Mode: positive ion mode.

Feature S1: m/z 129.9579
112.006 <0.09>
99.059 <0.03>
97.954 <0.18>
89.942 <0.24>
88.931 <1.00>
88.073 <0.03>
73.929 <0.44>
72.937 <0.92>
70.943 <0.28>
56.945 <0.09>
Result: Likely inorganic or metal-containing ion. Eluted at 2077 s.

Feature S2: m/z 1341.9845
537.487 <0.70>
523.465 <0.24>
299.274 <0.32> (C22H35+)
151.147 <0.36> (C11H19+)
137.136 <0.16>
109.100 <0.22> (C8H13+)
95.086 <1.00> (C7H11+)
85.101 <0.19> (C6H13+)
81.071 <0.48> (C6H9+)
69.071 <0.23> (C5H9+)
Result: Ion formula probably C74H137N2O18+. Eluted at 2037 s.

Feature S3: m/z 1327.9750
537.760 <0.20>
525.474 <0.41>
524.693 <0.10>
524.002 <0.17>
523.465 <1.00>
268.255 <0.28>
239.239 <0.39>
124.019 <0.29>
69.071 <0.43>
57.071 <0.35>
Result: Ion formula C70H141N2O16P2+; adduct and structure open. Another ion of the same compound would help confirm this. Much of the strong signal is not assigned to this ion. Eluted at 2036 s.

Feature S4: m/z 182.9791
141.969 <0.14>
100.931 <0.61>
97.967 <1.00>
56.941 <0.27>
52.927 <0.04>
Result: Likely inorganic or metal-containing ion. Eluted at 2197 s.

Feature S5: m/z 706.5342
564.527 <0.21>
327.305 <0.45> (C24H39+)
295.290 <0.16>
109.097 <0.53>
95.087 <0.80> (C7H11+)
85.101 <0.30> (C6H13+)
84.087 <0.18>
81.073 <0.16>
57.071 <1.00> (C4H9+)
55.053 <0.35> (C4H7+)
Result: Ion formula probably C38H77NO8P+. This scan alone may not settle the call. Eluted at 2036 s.

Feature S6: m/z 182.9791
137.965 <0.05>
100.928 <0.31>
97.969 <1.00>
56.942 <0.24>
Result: Likely inorganic or metal-containing ion. This scan alone may not settle the call. Eluted at 2323 s.

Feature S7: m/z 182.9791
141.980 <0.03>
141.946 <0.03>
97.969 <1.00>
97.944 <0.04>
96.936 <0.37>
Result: Likely inorganic or metal-containing ion. This scan alone may not settle the call. Eluted at 2116 s.

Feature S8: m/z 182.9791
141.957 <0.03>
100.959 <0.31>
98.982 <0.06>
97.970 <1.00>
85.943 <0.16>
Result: Likely inorganic or metal-containing ion. This scan alone may not settle the call. Eluted at 2104 s.

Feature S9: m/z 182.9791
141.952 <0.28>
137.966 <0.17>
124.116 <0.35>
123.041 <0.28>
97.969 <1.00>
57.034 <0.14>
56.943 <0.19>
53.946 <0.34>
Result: Likely inorganic or metal-containing ion. This scan alone may not settle the call. Eluted at 2204 s.

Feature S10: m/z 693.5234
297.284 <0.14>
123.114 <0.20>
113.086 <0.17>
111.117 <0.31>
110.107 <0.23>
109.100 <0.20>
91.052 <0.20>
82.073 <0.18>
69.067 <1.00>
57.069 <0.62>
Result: By mass alone: 111.117 C8H15+, 57.069 C4H9+. Eluted at 2053 s.

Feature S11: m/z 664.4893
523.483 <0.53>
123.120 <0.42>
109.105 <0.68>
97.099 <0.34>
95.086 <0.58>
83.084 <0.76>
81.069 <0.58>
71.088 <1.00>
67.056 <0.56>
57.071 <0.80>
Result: Ion formula probably C35H71NO8P+. This scan alone may not settle the call. Much of the strong signal is not assigned to this ion. Eluted at 2057 s.

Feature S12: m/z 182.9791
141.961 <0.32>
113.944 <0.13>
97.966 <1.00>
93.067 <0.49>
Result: Likely inorganic or metal-containing ion. This scan alone may not settle the call. Eluted at 2347 s.

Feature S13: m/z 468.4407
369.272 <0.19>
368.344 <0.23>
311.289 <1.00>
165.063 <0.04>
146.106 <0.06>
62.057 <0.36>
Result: Ion formula C29H58NO3+; adduct and structure open. This scan alone may not settle the call. Much of the strong signal is not assigned to this ion. Eluted at 2034 s.

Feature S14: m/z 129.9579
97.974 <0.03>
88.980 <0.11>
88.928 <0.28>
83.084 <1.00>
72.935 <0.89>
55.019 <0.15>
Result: Likely inorganic or metal-containing ion. Eluted at 2273 s.

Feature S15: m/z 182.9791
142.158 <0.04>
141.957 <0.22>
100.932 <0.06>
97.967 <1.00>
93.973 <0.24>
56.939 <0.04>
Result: Likely inorganic or metal-containing ion. This scan alone may not settle the call. Eluted at 2073 s.

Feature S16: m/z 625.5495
371.317 <0.10> (C22H43O4+)
333.289 <0.08> (C21H37N2O+)
309.282 <0.11>
123.114 <0.07>
116.072 <0.13>
115.087 <1.00> (C5H11N2O+)
107.085 <0.16> (C8H11+)
83.085 <0.15> (C6H11+)
81.067 <0.07>
70.067 <0.76> (C4H8N+)
Result: C37H73N2O5+; most likely C37H72N2O5 as [M+H]+. No structure assigned. Class: Carboxylic acids and derivatives. Eluted at 2018 s.
Ranked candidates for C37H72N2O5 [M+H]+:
- 0.13 Ornithine-containing lipid, CC(C)CCCCCCCCCCCC(=O)OC(CCCCCCCCCCCC(C)C)CC(=O)NC(CCCN)C(=O)O
- 0.03 5-amino-2-(9-decanoyloxydocosanoylamino)pentanoic acid, CCCCCCCCCCCCCC(CCCCCCCC(=O)NC(CCCN)C(=O)O)OC(=O)CCCCCCCCC
- 0.03 CCCCCCCCCCCCCCCC(=O)OC(CCCCCCCC)CCCCCCC(=O)NC(CCCN)C(=O)O
- 0.81 something else

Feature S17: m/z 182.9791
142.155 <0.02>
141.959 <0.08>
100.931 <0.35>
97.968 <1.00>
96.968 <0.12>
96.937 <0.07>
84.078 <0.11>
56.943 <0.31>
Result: Likely inorganic or metal-containing ion. Eluted at 2178 s.

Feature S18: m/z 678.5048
137.132 <0.91> (C10H17+)
123.124 <0.22>
111.112 <0.19>
109.098 <0.19>
97.101 <0.64> (C7H13+)
95.086 <0.76> (C7H11+)
85.099 <0.50> (C6H13+)
69.070 <0.35> (C5H9+)
67.049 <0.37>
57.072 <1.00>
Result: Ion formula probably C36H73NO8P+. Eluted at 2057 s.

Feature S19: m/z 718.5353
600.302 <0.21>
577.536 <0.36> (C34H74O4P+)
325.286 <0.44> (C24H37+)
296.285 <0.51>
233.223 <0.20> (C17H29+)
165.164 <0.39> (C12H21+)
109.095 <0.19>
83.084 <0.71> (C6H11+)
81.073 <0.19>
57.070 <1.00> (C4H9+)
Result: Ion formula C39H77NO8P+; adduct and structure open. This scan alone may not settle the call. Eluted at 2040 s.

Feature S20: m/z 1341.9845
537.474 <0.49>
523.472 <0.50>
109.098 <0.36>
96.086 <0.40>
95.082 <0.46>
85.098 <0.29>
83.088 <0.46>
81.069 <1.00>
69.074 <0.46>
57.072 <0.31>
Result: Ion formula probably C74H137N2O18+. Much of the strong signal is not assigned to this ion. Eluted at 2040 s.

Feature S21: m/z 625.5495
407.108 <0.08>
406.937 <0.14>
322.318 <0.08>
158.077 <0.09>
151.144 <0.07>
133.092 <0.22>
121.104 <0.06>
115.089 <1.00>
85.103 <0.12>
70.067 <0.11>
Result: Ion formula probably C37H73N2O5+. This scan alone may not settle the call. Much of the strong signal is not assigned to this ion. Eluted at 2045 s.

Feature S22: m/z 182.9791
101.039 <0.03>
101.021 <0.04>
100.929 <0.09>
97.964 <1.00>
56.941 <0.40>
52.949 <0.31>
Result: Likely inorganic or metal-containing ion. Eluted at 2126 s.

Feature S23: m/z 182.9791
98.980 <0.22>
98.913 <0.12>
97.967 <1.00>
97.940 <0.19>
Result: Likely inorganic or metal-containing ion. This scan alone may not settle the call. Eluted at 2322 s.

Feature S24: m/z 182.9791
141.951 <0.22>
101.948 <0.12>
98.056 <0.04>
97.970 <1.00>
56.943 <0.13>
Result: Likely inorganic or metal-containing ion. Eluted at 2114 s.

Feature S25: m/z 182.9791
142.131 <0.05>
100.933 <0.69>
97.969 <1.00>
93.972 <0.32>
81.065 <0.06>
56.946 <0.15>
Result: Likely inorganic or metal-containing ion. Eluted at 2325 s.

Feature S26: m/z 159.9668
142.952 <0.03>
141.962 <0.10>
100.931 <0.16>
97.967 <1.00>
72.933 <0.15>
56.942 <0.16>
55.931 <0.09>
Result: Likely inorganic or metal-containing ion. This scan alone may not settle the call. Eluted at 2170 s.

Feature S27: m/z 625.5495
424.842 <0.04>
352.293 <0.13>
116.016 <0.05>
115.087 <1.00> (C5H11N2O+)
70.066 <0.44> (C4H8N+)
Result: C37H73N2O5+; most likely C37H72N2O5 as [M+H]+. No structure assigned. Class: Carboxylic acids and derivatives. Eluted at 2050 s.
Ranked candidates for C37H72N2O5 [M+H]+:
- 0.22 CCCCCCCCCCCCCCCC(=O)OC(CCCCCCCC)CCCCCCC(=O)NC(CCCN)C(=O)O
- 0.10 CCCCCCCCCCCCCCCC(=O)OC(CCCCCCCCCCCCC)CC(=O)NC(CCCN)C(=O)O
- 0.68 something else

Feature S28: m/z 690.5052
549.480 <0.20>
535.444 <0.07>
121.101 <0.05> (C9H13+)
111.118 <0.34> (C8H15+)
103.134 <0.12>
95.086 <1.00> (C7H11+)
83.085 <0.40> (C6H11+)
81.070 <0.15> (C6H9+)
57.068 <0.85>
Result: Ion formula probably C37H73NO8P+. Eluted at 2022 s.

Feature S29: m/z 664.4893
268.266 <0.45> (C17H34NO+)
165.166 <0.11>
123.111 <0.19>
121.113 <0.13>
95.087 <0.51> (C7H11+)
85.101 <0.30> (C6H13+)
83.083 <1.00>
71.086 <0.89> (C5H11+)
67.056 <0.14>
57.070 <0.66> (C4H9+)
Result: Ion formula C35H71NO8P+; adduct and structure open. Class: Glycerophospholipids. Eluted at 2019 s.

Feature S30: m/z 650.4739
137.123 <0.63>
123.115 <0.34> (C9H15+)
111.118 <0.42> (C8H15+)
109.100 <0.40> (C8H13+)
97.101 <0.52> (C7H13+)
95.086 <1.00> (C7H11+)
83.082 <0.53>
81.067 <0.80>
71.087 <0.45> (C5H11+)
57.069 <0.37> (C4H9+)
Result: Ion formula probably C34H69NO8P+. Eluted at 2031 s.

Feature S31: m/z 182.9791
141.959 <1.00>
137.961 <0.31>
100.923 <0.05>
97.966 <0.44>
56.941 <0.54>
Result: Likely inorganic or metal-containing ion. This scan alone may not settle the call. Eluted at 2130 s.

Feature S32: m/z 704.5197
563.513 <0.54> (C33H72O4P+)
169.153 <0.40>
135.110 <0.42>
111.115 <0.54> (C8H15+)
107.088 <0.52>
95.087 <0.81> (C7H11+)
83.086 <0.30> (C6H11+)
81.069 <1.00> (C6H9+)
71.087 <0.49> (C5H11+)
69.071 <0.69> (C5H9+)
Result: Likely the lipid PE 33:1 (C38H74NO8P, [M+H]+). Eluted at 2037 s.

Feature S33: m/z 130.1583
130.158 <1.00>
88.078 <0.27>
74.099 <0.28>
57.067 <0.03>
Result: Ion formula probably C8H20N+. Eluted at 2038 s.

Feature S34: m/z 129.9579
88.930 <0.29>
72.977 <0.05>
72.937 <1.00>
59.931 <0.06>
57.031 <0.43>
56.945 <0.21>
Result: Likely inorganic or metal-containing ion. Eluted at 2093 s.

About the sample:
Organism or sample type: Streptomyces sp.
Mass spectrometer: 6530A Q-TOF LC/MS
Study design: Extracts of environmental Streptomyces and Nocardia actinobacterial isolates from Mexico were profiled by LC-MS/MS for natural products discovery. The design is a survey of isolates without treatment groups.
Latitude and longitude as deposited: 26.59 N, 102.03 W
Project: Mexican Actinobacterial Isolates
Tags: Streptomyces, Nocardia, Natural products
Repository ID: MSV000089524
